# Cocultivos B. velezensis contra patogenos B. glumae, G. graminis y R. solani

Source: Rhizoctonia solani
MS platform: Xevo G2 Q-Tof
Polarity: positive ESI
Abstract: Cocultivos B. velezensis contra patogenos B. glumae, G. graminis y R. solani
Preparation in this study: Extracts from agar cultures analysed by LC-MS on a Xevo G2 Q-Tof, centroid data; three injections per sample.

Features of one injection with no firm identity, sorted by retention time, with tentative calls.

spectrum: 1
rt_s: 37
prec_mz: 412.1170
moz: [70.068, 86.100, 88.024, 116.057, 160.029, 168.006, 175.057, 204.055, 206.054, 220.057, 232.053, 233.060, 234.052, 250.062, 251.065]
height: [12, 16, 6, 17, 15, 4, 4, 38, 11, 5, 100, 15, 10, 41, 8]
Mass differences fit C6H10O5 to 250.062, C6H12O6 to 232.053.

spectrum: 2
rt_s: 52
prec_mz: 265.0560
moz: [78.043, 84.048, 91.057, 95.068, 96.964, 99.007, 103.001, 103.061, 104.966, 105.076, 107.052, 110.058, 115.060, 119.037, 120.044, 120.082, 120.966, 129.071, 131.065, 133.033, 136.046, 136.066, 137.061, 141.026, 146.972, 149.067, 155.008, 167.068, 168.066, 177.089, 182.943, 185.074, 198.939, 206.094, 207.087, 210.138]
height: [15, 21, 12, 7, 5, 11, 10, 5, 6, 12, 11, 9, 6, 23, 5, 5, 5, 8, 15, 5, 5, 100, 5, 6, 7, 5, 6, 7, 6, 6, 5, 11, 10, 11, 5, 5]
By mass alone: 137.061 C8H9O2+.

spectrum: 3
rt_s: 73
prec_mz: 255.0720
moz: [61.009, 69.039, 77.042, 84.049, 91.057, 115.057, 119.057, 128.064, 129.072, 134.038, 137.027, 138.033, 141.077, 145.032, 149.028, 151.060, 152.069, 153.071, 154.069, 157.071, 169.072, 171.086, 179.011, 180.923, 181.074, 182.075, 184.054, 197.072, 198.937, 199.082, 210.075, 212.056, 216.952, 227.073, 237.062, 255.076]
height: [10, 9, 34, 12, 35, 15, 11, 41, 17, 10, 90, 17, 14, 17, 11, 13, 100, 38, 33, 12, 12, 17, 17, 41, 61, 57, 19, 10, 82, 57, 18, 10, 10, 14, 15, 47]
Mass differences fit H2O to 237.062.

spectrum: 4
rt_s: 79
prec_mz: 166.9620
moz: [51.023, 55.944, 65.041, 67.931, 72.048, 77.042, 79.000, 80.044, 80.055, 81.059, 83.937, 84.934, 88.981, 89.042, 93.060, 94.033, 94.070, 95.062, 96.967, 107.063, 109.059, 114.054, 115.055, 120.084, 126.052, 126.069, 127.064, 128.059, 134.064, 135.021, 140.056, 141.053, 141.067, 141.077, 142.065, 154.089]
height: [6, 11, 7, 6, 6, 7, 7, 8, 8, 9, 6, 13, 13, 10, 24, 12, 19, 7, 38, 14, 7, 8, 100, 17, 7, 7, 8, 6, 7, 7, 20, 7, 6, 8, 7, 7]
No annotation.

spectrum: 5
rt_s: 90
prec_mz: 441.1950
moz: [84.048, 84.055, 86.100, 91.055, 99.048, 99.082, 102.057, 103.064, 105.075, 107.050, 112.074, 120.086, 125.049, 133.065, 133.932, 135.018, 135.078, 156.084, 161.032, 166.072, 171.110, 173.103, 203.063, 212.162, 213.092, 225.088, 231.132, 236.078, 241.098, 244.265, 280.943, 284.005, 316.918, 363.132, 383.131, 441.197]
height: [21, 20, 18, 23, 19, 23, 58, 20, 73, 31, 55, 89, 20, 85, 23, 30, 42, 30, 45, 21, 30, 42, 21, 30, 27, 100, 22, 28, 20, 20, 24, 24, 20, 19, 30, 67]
By mass alone: 107.050 C7H7O+, 91.055 C7H7+. Often a marker: 91.055 (benzyl or tropylium); isomers are possible.

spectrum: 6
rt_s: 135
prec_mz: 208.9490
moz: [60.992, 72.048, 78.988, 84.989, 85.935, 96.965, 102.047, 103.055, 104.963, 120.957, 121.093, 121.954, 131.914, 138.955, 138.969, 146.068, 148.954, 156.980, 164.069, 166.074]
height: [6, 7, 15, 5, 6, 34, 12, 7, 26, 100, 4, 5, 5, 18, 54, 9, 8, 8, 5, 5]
Likely inorganic or metal-containing ion.

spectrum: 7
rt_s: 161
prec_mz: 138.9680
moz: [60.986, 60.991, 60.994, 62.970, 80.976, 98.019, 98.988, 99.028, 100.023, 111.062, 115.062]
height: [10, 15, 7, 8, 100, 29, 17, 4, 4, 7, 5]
Likely inorganic or metal-containing ion.

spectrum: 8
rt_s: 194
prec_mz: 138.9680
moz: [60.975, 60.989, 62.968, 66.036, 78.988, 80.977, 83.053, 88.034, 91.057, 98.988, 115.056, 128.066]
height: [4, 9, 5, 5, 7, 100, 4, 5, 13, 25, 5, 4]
Likely inorganic or metal-containing ion.
